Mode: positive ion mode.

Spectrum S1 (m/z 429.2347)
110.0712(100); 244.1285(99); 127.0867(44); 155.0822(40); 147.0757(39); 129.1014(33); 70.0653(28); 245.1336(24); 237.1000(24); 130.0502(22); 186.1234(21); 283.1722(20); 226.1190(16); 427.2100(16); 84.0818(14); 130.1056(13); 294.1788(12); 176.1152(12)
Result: By mass alone: 130.0502 C5H8NO3+, 110.0712 C5H8N3+, 84.0818 C5H10N+, 70.0653 C4H8N+. Commonly read as 110.0712 (histidine immonium), 70.0653 (proline immonium), though other structures fit. No confident formula. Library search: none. It comes off at 2.3 min.

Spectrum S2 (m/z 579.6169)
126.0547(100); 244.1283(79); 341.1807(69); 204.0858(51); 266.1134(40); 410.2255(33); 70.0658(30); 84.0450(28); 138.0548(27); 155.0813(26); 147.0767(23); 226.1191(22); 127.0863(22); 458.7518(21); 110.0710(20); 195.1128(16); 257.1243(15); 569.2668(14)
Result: By mass alone: 147.0767 C5H11N2O3+, 84.0450 C4H6NO+, 70.0658 C4H8N+. Commonly read as 84.0450 (glutamate or glutamine fragment), 70.0658 (proline immonium), though other structures fit. No confident formula. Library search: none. It comes off at 2.4 min.

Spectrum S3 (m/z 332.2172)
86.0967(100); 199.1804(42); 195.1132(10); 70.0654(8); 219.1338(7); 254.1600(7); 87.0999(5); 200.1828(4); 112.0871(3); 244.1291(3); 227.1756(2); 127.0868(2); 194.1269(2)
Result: By mass alone: 86.0967 C5H12N+, 70.0654 C4H8N+. Commonly read as 86.0967 (leucine or isoleucine immonium), though other structures fit. No confident formula. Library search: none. It comes off at 2.3 min.

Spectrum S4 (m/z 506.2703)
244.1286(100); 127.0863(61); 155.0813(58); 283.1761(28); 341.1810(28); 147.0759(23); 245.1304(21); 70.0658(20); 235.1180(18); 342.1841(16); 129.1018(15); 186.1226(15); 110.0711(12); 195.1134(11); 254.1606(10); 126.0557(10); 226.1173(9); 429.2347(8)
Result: By mass alone: 110.0711 C5H8N3+, 70.0658 C4H8N+. Commonly read as 70.0658 (proline immonium), though other structures fit. No confident formula. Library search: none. It comes off at 2.2 min.

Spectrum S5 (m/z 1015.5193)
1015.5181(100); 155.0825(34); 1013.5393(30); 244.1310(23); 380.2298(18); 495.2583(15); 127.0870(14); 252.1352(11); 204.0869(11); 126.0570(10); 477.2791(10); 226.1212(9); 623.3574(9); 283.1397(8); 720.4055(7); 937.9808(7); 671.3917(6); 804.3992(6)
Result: No confident formula. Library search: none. It comes off at 2.9 min.

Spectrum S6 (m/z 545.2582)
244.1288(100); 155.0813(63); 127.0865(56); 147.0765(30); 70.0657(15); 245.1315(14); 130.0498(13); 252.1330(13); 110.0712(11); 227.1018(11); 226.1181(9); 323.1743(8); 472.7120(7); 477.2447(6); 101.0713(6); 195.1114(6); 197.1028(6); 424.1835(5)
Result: By mass alone: 147.0765 C5H11N2O3+, 130.0498 C5H8NO3+, 110.0712 C5H8N3+, 101.0713 C4H9N2O+, 70.0657 C4H8N+. Commonly read as 70.0657 (proline immonium), though other structures fit. No confident formula. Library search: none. It comes off at 2.2 min.

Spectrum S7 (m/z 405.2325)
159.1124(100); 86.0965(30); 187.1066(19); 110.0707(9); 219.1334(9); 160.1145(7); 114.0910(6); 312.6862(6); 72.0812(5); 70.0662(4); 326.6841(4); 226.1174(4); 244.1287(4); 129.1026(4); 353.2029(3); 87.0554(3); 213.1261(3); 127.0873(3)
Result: By mass alone: 86.0965 C5H12N+, 72.0812 C4H10N+. Commonly read as 86.0965 (leucine or isoleucine immonium), though other structures fit. No confident formula. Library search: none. It comes off at 2.3 min.

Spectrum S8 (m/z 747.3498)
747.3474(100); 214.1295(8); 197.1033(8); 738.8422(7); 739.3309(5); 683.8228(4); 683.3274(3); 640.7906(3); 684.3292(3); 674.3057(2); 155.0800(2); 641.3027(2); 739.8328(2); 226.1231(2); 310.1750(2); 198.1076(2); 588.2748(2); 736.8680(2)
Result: No confident formula. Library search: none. It comes off at 2.0 min.

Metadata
Species: Homo sapiens
MS platform: maXis
This injection: time: time point 6; extract: methanol; material: saliva
Data set: SEED - Saliva Metabolomics
Tags: SEED, Saliva
